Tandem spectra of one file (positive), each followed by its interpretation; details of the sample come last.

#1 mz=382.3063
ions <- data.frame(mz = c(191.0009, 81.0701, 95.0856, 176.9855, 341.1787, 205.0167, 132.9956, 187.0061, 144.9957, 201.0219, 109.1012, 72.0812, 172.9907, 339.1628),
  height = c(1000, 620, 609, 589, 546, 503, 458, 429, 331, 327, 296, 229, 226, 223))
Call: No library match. No confident formula. Fragments with one fitting formula: 109.1012 C8H13+, 95.0856 C7H11+, 81.0701 C6H9+, 72.0812 C4H10N+. Retention time: 699 s.

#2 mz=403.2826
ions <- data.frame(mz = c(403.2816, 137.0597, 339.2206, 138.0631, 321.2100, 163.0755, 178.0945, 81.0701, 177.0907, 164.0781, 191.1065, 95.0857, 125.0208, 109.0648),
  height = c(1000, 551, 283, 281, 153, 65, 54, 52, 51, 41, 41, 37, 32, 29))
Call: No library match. No confident formula. Fragments with one fitting formula: 109.0648 C7H9O+, 95.0857 C7H11+, 81.0701 C6H9+. Retention time: 705 s.

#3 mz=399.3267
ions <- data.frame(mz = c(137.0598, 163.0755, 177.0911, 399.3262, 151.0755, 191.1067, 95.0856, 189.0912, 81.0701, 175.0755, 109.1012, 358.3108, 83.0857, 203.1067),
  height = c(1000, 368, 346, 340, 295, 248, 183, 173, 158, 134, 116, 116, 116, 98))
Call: C27H43O2+; most likely C27H42O2 as [M+H]+. No structure assigned. Likely class: Prenol lipids. Retention time: 701 s.
Peaks:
399.3262 = C27H43O2+ (precursor)
203.1067 = C13H15O2+
191.1067 = C12H15O2+
189.0912 = C12H13O2+
177.0911 = C11H13O2+
175.0755 = C11H11O2+
163.0755 = C10H11O2+
151.0755 = C9H11O2+
137.0598 = C8H9O2+
109.1012 = C8H13+
95.0856 = C7H11+
83.0857 = C6H11+
81.0701 = C6H9+
Possible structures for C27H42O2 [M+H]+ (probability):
0.30 CC(C)=CCCC(C)=CCCC(C)CCCC1(C)CCc2cc(O)cc(C)c2O1
0.70 not listed

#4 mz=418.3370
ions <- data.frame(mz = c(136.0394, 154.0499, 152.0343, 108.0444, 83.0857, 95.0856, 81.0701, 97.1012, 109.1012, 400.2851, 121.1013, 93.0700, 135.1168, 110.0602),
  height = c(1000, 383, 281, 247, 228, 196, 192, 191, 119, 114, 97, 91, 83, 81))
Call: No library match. No confident formula. Fragments with one fitting formula: 154.0499 C7H8NO3+, 110.0602 C6H8NO+, 109.1012 C8H13+, 108.0444 C6H6NO+, 97.1012 C7H13+, 95.0856 C7H11+, 93.0700 C7H9+, 83.0857 C6H11+, 81.0701 C6H9+. Retention time: 697 s.

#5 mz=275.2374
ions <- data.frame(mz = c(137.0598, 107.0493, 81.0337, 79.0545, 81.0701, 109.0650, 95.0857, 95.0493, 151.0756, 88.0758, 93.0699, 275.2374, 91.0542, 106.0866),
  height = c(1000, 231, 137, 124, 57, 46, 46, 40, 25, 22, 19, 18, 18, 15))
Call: Tentative composition C19H31O+. Much of the strong signal is not assigned to this ion. Retention time: 700 s.

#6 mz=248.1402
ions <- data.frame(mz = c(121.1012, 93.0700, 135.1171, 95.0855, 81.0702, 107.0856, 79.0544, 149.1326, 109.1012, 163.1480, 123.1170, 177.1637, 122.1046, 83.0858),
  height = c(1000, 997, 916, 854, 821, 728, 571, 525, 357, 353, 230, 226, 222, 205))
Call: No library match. Ranked ion formulas (unconfirmed): C13H18N3O2+ 0.11. Fragments with one fitting formula: 149.1326 C11H17+, 123.1170 C9H15+, 109.1012 C8H13+, 107.0856 C8H11+, 95.0855 C7H11+, 93.0700 C7H9+, 83.0858 C6H11+, 81.0702 C6H9+, 79.0544 C6H7+. Retention time: 698 s.

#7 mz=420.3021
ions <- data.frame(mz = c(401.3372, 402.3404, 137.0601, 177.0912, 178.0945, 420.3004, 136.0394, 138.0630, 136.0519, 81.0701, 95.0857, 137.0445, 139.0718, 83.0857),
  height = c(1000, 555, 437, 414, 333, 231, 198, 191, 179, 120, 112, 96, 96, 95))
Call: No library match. No confident formula. Fragments with one fitting formula: 137.0601 C8H9O2+, 95.0857 C7H11+, 83.0857 C6H11+, 81.0701 C6H9+. Retention time: 702 s.

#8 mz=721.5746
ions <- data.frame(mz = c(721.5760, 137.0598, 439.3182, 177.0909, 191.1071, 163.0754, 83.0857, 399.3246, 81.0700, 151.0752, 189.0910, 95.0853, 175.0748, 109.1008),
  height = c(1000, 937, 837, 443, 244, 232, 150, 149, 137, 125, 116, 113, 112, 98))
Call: Tentative composition C45H78NaO5+. Retention time: 703 s.
Peaks:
721.5760 = C45H78NaO5+ (precursor)
439.3182 = C27H44NaO3+
191.1071 = C12H15O2+
189.0910 = C12H13O2+
177.0909 = C11H13O2+
175.0748 = C11H11O2+
163.0754 = C10H11O2+
151.0752 = C9H11O2+
137.0598 = C8H9O2+
109.1008 = C8H13+
95.0853 = C7H11+
83.0857 = C6H11+
81.0700 = C6H9+

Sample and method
Listed for the study as a whole: Homo sapiens, Solanum lycopersicum
Mass spectrometer: Q Exactive
This injection: method: C18-polar chromatography, positive mode, Q Exactive; group: mixture percent fecal 1_fecal 2_tomato_serum: 50_50_0_0; extract: 70/30 methanol/water, SPE; material: mixture of extracts
Study: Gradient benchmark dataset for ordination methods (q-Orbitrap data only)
